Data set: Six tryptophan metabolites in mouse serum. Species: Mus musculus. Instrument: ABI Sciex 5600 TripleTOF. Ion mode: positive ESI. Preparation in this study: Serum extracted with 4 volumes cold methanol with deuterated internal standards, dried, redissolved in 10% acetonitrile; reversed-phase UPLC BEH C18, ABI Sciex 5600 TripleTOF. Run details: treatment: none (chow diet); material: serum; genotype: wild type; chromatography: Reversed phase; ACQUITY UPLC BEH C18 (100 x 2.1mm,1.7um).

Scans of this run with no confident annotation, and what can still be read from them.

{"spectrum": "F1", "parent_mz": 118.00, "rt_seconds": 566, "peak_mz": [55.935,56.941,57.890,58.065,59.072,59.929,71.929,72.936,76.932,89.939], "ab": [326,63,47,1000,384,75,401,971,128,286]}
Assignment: Reads as inorganic or metal-containing ion.

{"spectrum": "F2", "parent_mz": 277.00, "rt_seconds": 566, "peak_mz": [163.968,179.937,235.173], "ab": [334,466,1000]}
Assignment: Reads as inorganic or metal-containing ion. A better scan would help confirm this.

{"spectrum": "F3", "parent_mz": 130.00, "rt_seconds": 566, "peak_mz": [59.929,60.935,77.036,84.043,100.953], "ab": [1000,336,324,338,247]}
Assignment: Reads as inorganic or metal-containing ion. A better scan would help confirm this.

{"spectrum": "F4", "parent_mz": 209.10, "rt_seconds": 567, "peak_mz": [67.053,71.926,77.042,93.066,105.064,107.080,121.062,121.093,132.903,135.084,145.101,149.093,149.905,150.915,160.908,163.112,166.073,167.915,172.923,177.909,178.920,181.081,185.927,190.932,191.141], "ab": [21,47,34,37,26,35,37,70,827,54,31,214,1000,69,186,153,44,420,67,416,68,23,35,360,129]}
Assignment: Reads as inorganic or metal-containing ion.

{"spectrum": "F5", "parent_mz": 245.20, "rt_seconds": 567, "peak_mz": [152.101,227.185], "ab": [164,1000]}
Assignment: Reads as inorganic or metal-containing ion. A better scan would help confirm this.

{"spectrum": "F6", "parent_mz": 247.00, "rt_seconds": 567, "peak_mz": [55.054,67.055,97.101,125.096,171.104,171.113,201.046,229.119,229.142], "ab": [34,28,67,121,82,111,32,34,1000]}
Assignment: Unknown.

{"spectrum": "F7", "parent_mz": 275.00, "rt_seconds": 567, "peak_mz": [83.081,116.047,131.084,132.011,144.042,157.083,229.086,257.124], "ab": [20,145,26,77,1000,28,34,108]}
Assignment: Not annotated.

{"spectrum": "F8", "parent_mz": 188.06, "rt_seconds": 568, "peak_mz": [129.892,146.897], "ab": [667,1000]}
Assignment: Reads as inorganic or metal-containing ion. A better scan would help confirm this.

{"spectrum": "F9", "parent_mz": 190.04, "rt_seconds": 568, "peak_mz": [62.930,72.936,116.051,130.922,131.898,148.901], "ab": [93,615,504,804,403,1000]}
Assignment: Reads as inorganic or metal-containing ion.

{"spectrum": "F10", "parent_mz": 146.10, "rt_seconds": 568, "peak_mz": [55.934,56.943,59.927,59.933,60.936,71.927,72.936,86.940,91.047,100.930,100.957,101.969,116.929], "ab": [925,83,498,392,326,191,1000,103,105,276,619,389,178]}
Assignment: Reads as inorganic or metal-containing ion.

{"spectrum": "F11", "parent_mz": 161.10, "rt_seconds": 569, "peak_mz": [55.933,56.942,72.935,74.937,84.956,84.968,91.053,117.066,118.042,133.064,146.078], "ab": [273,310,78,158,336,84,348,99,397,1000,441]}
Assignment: Reads as inorganic or metal-containing ion. A better scan would help confirm this.

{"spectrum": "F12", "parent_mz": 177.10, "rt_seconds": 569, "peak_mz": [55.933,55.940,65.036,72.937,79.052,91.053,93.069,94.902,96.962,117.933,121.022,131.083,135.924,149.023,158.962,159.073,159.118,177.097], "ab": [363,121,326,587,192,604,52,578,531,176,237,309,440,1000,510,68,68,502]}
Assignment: Reads as inorganic or metal-containing ion. A better scan would help confirm this.

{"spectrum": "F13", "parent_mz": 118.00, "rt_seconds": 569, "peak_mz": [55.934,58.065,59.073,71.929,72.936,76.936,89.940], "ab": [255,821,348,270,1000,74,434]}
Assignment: Reads as inorganic or metal-containing ion.

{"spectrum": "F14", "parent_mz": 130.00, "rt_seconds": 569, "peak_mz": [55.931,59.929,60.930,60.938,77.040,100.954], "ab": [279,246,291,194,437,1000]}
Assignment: Reads as inorganic or metal-containing ion.

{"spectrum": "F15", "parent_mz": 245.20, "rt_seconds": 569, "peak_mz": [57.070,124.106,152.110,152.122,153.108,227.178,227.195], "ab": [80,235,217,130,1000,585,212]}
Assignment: Reads as inorganic or metal-containing ion. A better scan would help confirm this.

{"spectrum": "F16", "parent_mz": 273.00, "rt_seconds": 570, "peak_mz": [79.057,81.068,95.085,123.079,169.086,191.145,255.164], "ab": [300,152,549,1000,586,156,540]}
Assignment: Reads as inorganic or metal-containing ion. A better scan would help confirm this.

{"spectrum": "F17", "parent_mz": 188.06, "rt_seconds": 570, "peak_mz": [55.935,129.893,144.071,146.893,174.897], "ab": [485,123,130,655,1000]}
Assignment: Reads as inorganic or metal-containing ion. A better scan would help confirm this.

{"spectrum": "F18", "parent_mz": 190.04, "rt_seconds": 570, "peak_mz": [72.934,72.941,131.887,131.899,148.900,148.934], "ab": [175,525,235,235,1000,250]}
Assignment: Reads as inorganic or metal-containing ion.

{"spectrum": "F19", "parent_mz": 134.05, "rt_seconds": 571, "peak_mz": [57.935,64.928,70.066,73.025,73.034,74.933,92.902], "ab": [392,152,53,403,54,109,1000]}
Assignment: Reads as inorganic or metal-containing ion. A better scan would help confirm this.
